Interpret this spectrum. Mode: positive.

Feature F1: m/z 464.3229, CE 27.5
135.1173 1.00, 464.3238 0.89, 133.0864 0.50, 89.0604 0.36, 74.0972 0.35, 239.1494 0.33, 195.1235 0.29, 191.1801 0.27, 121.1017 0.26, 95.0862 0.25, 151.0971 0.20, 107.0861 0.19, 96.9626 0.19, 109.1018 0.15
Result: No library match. Candidate ion formulas, none certain: C23H46NO8+ (75% of fragment height). If C23H46NO8+: fragment formulas: 239.1494 C10H23O6+, 195.1235 C8H19O5+, 191.1801 C14H23+, 151.0971 C6H15O4+, 135.1173 C10H15+, 133.0864 C6H13O3+, 121.1017 C9H13+, 109.1018 C8H13+, 107.0861 C8H11+, 95.0862 C7H11+, 89.0604 C4H9O2+. The spectrum may be mixed. RT 5.6 min.

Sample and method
Organism or sample type: Homo sapiens
Mass spectrometer: Thermo Q Exactive Orbitrap
Preparation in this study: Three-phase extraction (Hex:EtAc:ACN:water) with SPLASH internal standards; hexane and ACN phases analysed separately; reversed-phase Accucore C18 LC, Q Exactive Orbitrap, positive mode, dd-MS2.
Run details: extract: acetonitrile phase (polar lipids); material: adipose tissue; clinical group: healthy; extraction phase: ACN; chromatography: Reversed phase; Thermo Accucore C18 (150 x 2.1mm,2.6um)
Dataset: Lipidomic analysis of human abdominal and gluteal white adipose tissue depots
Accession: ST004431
